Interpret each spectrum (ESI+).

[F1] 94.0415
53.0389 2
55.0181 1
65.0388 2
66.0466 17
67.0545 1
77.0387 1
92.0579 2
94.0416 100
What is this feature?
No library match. No formula scored well. Mass differences fit CO to 66.0466. Low-mass fragments fit 77.0387 C6H5+, 65.0388 C5H5+, 53.0389 C4H5+. tR 874 s.

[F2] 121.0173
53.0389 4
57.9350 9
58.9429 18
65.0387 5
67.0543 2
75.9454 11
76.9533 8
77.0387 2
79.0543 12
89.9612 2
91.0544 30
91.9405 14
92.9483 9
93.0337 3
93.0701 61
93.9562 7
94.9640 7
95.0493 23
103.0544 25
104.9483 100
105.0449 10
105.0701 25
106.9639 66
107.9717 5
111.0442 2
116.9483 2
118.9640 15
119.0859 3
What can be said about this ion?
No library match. No formula scored well. tR 875 s.

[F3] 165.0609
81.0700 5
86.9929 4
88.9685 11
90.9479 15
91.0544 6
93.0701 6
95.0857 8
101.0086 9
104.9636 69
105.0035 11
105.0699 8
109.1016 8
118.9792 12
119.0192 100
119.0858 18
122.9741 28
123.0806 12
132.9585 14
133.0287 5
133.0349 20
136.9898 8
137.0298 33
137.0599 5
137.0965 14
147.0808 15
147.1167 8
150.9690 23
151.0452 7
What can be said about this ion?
Probably not a sample metabolite as such: magnesium adduct ion, MgC4H13O5+. tR 875 s.

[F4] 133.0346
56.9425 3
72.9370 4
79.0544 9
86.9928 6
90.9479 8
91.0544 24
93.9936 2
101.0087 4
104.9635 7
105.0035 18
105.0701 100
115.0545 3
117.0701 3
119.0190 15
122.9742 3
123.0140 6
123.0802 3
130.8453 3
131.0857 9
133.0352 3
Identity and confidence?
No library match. No formula scored well. Mass differences fit C2H4 to 105.0035. tR 876 s.

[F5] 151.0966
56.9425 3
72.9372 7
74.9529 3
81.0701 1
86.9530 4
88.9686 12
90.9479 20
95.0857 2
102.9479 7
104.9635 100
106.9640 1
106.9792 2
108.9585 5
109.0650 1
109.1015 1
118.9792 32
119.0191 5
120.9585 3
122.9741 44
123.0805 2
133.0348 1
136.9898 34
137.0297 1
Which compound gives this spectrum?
Likely formula C6H14O4 ([M+H]+, ion C6H15O4+). Some main peaks are unassigned, so the spectrum may be mixed. tR 877 s.

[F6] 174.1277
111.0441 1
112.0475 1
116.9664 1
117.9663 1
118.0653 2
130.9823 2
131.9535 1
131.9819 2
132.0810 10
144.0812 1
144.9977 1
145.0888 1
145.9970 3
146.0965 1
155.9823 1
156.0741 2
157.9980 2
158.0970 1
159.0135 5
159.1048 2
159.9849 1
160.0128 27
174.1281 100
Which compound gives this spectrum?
Ion formula C12H16N+; adduct and structure open. This scan alone may not settle the call. tR 878 s.

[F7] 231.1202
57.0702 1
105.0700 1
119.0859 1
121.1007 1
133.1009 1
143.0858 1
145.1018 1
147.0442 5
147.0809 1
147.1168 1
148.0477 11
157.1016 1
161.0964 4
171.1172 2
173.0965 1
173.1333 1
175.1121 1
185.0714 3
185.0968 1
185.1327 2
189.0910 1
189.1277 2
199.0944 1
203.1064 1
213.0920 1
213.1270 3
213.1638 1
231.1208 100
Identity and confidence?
Ion formula probably C14H16NO2+. What was isolated is the M+1 isotope of that ion. tR 878 s.

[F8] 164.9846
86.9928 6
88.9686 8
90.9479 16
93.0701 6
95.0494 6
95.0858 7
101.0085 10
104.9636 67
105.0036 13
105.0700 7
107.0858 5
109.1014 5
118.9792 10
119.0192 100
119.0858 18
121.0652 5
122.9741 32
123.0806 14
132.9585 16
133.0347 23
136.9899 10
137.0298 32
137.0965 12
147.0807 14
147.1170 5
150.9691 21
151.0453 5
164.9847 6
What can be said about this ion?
Probably not a sample metabolite as such: iron adduct ion, FeC3H9O4+. This scan alone may not settle the call. tR 879 s.

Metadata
Instrument: Q Exactive HF
Method: LC-HRMS Q Exactive HF, positive mode
Material: river surface water
Setting: river, Luxembourg monitoring
Extract: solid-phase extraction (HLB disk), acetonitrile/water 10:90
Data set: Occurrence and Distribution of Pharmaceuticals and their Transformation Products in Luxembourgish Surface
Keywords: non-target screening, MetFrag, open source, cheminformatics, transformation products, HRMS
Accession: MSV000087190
